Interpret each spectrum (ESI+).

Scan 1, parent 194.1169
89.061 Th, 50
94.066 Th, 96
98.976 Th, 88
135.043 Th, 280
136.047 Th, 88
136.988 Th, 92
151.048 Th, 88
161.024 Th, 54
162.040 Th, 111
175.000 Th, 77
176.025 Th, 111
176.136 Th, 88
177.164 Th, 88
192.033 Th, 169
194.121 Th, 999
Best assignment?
Mass differences fit C3H9N to 135.043. By mass alone: 94.066 C6H8N+. Elutes at 312 s.

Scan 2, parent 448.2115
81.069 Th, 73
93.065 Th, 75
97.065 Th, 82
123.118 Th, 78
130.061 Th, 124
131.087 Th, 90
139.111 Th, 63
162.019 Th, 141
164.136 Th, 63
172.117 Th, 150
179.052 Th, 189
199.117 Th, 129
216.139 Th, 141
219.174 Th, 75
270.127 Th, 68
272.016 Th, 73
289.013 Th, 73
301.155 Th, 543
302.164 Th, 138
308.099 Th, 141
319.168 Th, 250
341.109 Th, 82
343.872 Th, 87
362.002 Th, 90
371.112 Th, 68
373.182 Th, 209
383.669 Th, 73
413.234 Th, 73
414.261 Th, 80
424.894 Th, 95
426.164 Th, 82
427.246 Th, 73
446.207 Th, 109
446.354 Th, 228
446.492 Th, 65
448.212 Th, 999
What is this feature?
Mass differences fit C5H7NO3 to 319.168. By mass alone: 97.065 C6H9O+. Elutes at 313 s.

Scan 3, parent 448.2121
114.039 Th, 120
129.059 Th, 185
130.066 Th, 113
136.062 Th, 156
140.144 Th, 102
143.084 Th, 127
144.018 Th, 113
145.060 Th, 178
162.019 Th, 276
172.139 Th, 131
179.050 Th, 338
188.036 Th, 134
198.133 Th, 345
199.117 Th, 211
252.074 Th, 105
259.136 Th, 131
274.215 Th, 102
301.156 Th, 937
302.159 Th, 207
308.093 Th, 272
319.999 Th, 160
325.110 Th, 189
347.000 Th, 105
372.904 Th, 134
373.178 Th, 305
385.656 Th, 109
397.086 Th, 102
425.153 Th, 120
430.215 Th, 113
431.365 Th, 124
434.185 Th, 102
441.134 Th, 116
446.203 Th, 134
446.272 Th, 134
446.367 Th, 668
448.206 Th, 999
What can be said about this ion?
Mass differences fit C2H5NO2 to 373.178. By mass alone: 145.060 C5H9N2O3+, 140.144 C9H18N+. Elutes at 314 s.

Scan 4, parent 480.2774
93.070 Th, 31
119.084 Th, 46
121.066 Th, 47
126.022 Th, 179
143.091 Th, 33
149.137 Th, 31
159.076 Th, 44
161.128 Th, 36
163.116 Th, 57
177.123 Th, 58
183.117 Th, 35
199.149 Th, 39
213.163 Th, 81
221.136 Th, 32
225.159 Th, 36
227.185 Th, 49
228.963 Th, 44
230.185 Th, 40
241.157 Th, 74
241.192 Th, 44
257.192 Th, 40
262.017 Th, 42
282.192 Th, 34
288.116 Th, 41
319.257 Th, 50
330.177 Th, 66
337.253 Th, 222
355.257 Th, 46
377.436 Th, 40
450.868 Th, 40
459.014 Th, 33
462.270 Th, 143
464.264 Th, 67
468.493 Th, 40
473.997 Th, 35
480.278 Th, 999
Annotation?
Ion formula C26H42NO5S+; adduct and structure open. This scan alone may not settle the call. Elutes at 315 s.

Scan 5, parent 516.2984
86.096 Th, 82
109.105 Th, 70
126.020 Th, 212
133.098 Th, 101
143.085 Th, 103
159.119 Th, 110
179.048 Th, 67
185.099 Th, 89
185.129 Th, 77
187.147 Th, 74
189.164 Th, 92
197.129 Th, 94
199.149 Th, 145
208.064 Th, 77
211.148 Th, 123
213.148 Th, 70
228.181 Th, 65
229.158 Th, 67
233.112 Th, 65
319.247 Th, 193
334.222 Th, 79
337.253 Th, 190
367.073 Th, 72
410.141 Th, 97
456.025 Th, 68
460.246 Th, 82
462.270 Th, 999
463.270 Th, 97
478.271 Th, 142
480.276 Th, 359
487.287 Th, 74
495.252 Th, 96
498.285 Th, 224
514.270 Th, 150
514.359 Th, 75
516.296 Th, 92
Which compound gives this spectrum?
Ion formula C26H46NO7S+; adduct and structure open. Elutes at 317 s.

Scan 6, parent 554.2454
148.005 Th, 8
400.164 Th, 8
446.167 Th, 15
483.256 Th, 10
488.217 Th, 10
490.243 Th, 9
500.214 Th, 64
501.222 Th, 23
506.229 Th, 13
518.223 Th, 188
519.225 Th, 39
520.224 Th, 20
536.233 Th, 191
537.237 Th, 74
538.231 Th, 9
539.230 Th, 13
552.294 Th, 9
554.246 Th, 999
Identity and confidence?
Mass differences fit H2O to 536.233, 2 H2O to 518.223, 3 H2O to 500.214. Elutes at 320 s.

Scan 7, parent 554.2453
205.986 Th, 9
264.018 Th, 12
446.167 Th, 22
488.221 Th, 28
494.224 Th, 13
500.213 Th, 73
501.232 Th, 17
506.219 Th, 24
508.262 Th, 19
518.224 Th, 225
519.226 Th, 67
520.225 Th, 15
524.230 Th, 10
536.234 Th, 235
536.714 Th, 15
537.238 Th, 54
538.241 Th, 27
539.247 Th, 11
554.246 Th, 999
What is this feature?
Candidate ion formulas, none certain: C30H34F2N3O5+ (score 0.17, explains 77%). Mass differences fit H2O to 536.234, 2 H2O to 518.224, 3 H2O to 500.213. Elutes at 321 s.

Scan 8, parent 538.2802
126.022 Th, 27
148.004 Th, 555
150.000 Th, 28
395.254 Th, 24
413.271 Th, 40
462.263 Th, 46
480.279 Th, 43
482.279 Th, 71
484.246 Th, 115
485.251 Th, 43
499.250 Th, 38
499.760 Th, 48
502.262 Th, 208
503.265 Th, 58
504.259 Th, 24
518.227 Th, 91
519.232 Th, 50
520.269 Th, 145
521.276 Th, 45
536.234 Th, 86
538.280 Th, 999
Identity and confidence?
Ion C26H45NNaO7S+, likely [M+Na]+ of C26H45NO7S; structure open. (p = 0.96). Elutes at 321 s.
Peaks:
m/z 538.280 precursor
m/z 520.269 C26H43NNaO6S+ (loss of H2O)
m/z 480.279 C26H42NO5S+ (loss of H3NaO2)
m/z 148.004 C2H7NNaO3S+
m/z 126.022 C2H8NO3S+
Possible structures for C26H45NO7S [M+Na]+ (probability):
0.30 taurohyocholic acid, CC(CCC(=O)NCCS(=O)(=O)O)C1CCC2C3C(O)C(O)C4CC(O)CCC4(C)C3CCC12C
0.04 CC(CCC(=O)NCCS(=O)(=O)O)C1CCC2C3C(O)CC4CC(O)CCC4(C)C3C(O)CC12C
0.04 CC(CCC(=O)NCCS(=O)(=O)O)C1CCC2C3CC(O)C4CC(O)CCC4(C)C3CC(O)C12C
0.62 none of these

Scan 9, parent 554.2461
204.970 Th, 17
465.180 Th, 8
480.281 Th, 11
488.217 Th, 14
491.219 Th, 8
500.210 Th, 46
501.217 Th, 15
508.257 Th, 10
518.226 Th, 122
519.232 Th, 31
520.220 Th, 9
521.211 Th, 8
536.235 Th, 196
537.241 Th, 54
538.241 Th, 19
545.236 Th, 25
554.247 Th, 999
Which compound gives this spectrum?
Candidate ion formulas, none certain: C27H37N3NaO8+ (score 0.27, explains 77%). Mass differences fit H2O to 536.235, 2 H2O to 518.226. Elutes at 322 s.

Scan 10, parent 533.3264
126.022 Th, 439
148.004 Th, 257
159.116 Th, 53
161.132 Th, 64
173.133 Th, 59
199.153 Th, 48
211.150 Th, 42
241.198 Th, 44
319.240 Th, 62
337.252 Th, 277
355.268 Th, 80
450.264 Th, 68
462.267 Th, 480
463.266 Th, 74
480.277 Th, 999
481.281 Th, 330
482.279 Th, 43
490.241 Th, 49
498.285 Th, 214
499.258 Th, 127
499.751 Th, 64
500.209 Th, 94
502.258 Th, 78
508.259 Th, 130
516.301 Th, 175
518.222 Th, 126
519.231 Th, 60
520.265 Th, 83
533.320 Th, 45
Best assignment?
[M+NH4]+ of C26H45NO7S; a weak lead is taurohyocholic acid, CC(CCC(=O)NCCS(=O)(=O)O)C1CCC2C3C(O)C(O)C4CC(O)CCC4(C)C3CCC12C or something close to it. Likely class: Steroids and steroid derivatives. (p = 0.57). Elutes at 323 s.
Peaks:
m/z 533.320 precursor
m/z 516.301 C26H46NO7S+ (loss of NH3)
m/z 498.285 C26H44NO6S+ (loss of H2O + NH3)
m/z 480.277 C26H42NO5S+ (loss of 2 H2O + NH3)
m/z 462.267 C26H40NO4S+ (loss of H9NO3)
m/z 450.264 C25H40NO4S+ (loss of CH9NO3)
m/z 241.198 C15H29S+
m/z 211.150 C13H23S+
m/z 161.132 C12H17+
m/z 159.116 C12H15+
m/z 126.022 C2H8NO3S+
Possible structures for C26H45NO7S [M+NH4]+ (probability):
0.15 taurohyocholic acid, CC(CCC(=O)NCCS(=O)(=O)O)C1CCC2C3C(O)C(O)C4CC(O)CCC4(C)C3CCC12C
0.85 none of these

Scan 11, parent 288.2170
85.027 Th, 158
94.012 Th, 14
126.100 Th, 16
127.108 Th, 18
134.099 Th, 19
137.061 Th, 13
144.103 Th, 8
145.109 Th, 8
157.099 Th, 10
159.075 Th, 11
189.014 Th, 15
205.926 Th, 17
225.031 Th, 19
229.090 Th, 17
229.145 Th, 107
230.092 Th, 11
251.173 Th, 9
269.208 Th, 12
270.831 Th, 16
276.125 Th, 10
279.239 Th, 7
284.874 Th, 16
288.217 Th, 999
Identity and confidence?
Ion formula C15H30NO4+; adduct and structure open. Elutes at 329 s.

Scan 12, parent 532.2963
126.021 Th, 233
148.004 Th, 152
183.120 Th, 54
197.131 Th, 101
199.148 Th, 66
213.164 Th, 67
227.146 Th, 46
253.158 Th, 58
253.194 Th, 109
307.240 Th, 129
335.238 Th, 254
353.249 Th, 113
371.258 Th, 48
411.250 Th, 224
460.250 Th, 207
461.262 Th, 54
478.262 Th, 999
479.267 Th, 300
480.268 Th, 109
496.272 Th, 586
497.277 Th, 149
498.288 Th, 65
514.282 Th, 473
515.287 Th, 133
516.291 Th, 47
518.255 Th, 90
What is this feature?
[M+H]+ of C26H45NO8S; a weak lead is CC(CC(O)C(=O)NCCS(=O)(=O)O)C1CCC2C3C(O)CC4CC(O)CCC4(C)C3CC(O)C12C or something close to it. (p = 0.51). Elutes at 331 s.
Peaks:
m/z 514.282 C26H44NO7S+ (loss of H2O)
m/z 496.272 C26H42NO6S+ (loss of 2 H2O)
m/z 478.262 C26H40NO5S+ (loss of 3 H2O)
m/z 460.250 C26H38NO4S+ (loss of H8O4)
m/z 307.240 C23H31+
m/z 253.194 C19H25+
m/z 253.158 C18H21O+
m/z 227.146 C13H23OS+
m/z 213.164 C16H21+
m/z 199.148 C15H19+
m/z 197.131 C15H17+
m/z 183.120 C11H19S+
m/z 126.021 C2H8NO3S+
Possible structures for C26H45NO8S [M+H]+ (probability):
0.31 CC(CC(O)C(=O)NCCS(=O)(=O)O)C1CCC2C3C(O)CC4CC(O)CCC4(C)C3CC(O)C12C
0.03 CC(CC(O)C(=O)NCCS(=O)(=O)O)C1CC(O)C2C3C(O)CC4CC(O)CCC4(C)C3CCC12C
0.66 none of these

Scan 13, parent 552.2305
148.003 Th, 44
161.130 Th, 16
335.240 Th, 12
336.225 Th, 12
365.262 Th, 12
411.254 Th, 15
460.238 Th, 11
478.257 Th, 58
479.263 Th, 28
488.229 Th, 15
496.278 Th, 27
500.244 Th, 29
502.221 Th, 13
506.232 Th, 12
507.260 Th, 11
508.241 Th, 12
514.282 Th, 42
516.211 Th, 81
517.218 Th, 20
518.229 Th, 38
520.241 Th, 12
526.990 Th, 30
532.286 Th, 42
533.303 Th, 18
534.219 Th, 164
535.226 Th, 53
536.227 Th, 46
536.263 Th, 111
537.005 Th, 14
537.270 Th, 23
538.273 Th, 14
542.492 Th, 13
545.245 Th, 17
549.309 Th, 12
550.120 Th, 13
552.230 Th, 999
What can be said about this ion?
Mass differences fit H2O to 534.219, 2 H2O to 516.211. Elutes at 332 s.

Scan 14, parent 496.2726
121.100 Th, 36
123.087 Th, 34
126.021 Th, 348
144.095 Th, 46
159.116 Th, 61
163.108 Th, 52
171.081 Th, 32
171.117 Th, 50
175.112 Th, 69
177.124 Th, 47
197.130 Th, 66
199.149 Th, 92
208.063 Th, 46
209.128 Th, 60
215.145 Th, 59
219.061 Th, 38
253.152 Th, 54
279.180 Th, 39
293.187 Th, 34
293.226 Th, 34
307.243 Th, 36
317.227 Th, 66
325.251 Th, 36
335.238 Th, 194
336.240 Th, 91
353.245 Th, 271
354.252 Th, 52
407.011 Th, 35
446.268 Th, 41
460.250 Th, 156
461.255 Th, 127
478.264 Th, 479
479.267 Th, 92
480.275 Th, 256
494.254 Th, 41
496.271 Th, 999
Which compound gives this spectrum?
Ion C26H42NO6S+, likely [M+H]+ of C26H41NO6S; structure open. (p = 0.87). Elutes at 332 s.
Peaks:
m/z 496.271 precursor
m/z 461.255 C26H39NO4S+•
m/z 460.250 C26H38NO4S+ (loss of 2 H2O)
m/z 354.252 C24H34O2+•
m/z 353.245 C24H33O2+ (loss of C2H9NO4S)
m/z 325.251 C23H33O+ (loss of C3H9NO5S)
m/z 307.243 C20H35S+ (loss of C6H7NO6)
m/z 293.226 C22H29+
m/z 279.180 C13H27O6+
m/z 215.145 C12H23OS+
m/z 208.063 C7H14NO4S+
m/z 199.149 C15H19+
m/z 175.112 C12H15O+
m/z 171.117 C13H15+
m/z 159.116 C12H15+
m/z 126.021 C2H8NO3S+
m/z 121.100 C9H13+
Possible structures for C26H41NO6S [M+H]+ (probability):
0.10 CC(CCC(=O)NCCS(=O)(=O)O)C1CCC2C3CCC4CC(=O)CCC4(C)C3=CC(O)C12C (in silico)
0.04 CC(CCC(=O)NCCS(=O)(=O)O)C1CCC2C3C(=O)C=C4CC(O)CCC4(C)C3CCC12C (in silico)
0.04 CC(CCC(=O)NCCS(=O)(=O)O)C1CCC2C3=C(C(=O)CC21C)C1(C)CCC(O)CC1CC3 (in silico)
0.82 none of these

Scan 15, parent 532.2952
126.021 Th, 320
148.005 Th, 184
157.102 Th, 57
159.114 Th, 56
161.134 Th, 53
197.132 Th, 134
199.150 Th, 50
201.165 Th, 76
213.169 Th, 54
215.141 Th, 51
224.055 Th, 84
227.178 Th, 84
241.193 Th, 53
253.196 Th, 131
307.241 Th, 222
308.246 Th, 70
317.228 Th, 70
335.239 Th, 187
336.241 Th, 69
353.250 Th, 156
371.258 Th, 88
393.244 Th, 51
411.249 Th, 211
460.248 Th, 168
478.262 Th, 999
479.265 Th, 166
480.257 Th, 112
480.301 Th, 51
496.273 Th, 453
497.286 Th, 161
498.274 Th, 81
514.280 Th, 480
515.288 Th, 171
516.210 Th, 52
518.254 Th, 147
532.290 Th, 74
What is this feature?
[M+H]+ of C26H45NO8S; a weak lead is CC(CC(O)C(=O)NCCS(=O)(=O)O)C1CCC2C3C(O)CC4CC(O)CCC4(C)C3CC(O)C12C or something close to it. Likely class: Steroids and steroid derivatives. (p = 0.50). Elutes at 333 s.
Peaks:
m/z 532.290 precursor
m/z 515.288 C26H45NO7S+•
m/z 514.280 C26H44NO7S+ (loss of H2O)
m/z 496.273 C26H42NO6S+ (loss of 2 H2O)
m/z 478.262 C26H40NO5S+ (loss of 3 H2O)
m/z 460.248 C26H38NO4S+ (loss of H8O4)
m/z 393.244 C23H37O3S+ (loss of C3H9NO5)
m/z 335.239 C21H35OS+ (loss of C5H11NO7)
m/z 317.228 C21H33S+
m/z 307.241 C23H31+
m/z 253.196 C16H29S+
m/z 227.178 C17H23+
m/z 224.055 C10H10NO5+
m/z 215.141 C15H19O+
m/z 201.165 C12H25S+
m/z 199.150 C12H23S+
m/z 197.132 C15H17+
m/z 126.021 C2H8NO3S+
Possible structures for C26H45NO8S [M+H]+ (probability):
0.31 CC(CC(O)C(=O)NCCS(=O)(=O)O)C1CCC2C3C(O)CC4CC(O)CCC4(C)C3CC(O)C12C
0.03 CC(CC(O)C(=O)NCCS(=O)(=O)O)C1CC(O)C2C3C(O)CC4CC(O)CCC4(C)C3CCC12C
0.66 none of these

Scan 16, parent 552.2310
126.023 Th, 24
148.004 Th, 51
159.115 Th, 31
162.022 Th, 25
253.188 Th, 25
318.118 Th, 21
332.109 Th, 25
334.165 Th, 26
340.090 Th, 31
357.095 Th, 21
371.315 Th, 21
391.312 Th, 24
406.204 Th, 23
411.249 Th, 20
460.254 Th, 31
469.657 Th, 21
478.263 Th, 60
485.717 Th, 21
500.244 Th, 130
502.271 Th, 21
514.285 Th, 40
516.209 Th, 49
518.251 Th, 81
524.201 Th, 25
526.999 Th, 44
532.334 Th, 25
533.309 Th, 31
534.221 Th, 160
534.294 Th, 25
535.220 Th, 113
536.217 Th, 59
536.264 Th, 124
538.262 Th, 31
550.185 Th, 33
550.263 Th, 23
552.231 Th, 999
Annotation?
Mass differences fit H2O to 534.221, C2H4 to 524.201, 2 H2O to 516.209. Elutes at 333 s.

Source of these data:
Organism or sample type: Mus musculus
MS platform: maXis
Health: autism spectrum disorder model
Study: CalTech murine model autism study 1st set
